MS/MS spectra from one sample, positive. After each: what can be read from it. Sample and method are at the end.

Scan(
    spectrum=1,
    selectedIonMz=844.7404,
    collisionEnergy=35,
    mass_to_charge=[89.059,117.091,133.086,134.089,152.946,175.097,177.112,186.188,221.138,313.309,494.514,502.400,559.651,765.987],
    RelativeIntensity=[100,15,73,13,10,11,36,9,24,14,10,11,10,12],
    ion=["","C6H13O2+","","","","C8H15O4+","","","","C20H41O2+","","C32H54O4+•","",""]
)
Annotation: Best ion formula, uncertain: C53H98NO6+. Observed at 13.9 min.

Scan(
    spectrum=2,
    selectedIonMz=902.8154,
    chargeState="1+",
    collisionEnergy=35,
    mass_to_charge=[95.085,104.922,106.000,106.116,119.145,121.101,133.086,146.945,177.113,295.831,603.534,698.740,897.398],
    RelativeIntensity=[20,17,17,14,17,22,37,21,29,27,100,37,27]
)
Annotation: Best ion formula, uncertain: C57H108NO6+. The spectrum may be mixed. Observed at 13.8 min.

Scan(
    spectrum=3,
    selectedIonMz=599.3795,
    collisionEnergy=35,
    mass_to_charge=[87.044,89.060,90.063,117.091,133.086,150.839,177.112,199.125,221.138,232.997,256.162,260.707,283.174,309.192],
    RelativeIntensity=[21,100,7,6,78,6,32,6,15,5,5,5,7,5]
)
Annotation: Small ions: 117.091 C6H13O2+, 89.060 C4H9O2+, 87.044 C4H7O2+. Commonly read as 89.060 (polyethylene glycol unit), though other structures fit. Observed at 13.7 min.

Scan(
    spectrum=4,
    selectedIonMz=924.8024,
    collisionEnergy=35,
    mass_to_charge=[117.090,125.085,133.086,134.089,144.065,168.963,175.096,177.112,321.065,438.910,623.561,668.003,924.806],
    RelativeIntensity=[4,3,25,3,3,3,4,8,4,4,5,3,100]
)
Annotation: Small ions: 144.065 C6H10NO3+, 117.090 C6H13O2+. The spectrum may be mixed. Observed at 13.5 min.

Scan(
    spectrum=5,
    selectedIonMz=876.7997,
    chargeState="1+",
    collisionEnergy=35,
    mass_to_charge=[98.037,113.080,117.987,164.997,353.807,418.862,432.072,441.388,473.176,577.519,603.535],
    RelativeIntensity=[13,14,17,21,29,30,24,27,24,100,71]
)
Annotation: Best ion formula, uncertain: C55H106NO6+. The spectrum may be mixed. Observed at 13.8 min.

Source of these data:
Organism or sample type: Homo sapiens
Mass spectrometer: Obitrap ID-X Tribrid
Study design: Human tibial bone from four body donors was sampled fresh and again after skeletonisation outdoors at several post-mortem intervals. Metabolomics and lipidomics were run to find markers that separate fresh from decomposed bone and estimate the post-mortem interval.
Sample: material: tibial bone; decomposition stage: Fresh; clinical group: deceased body donor; time: 2-10 days (fresh, pre-placement); method: reversed-phase C18, positive ESI, lipidomics
Title: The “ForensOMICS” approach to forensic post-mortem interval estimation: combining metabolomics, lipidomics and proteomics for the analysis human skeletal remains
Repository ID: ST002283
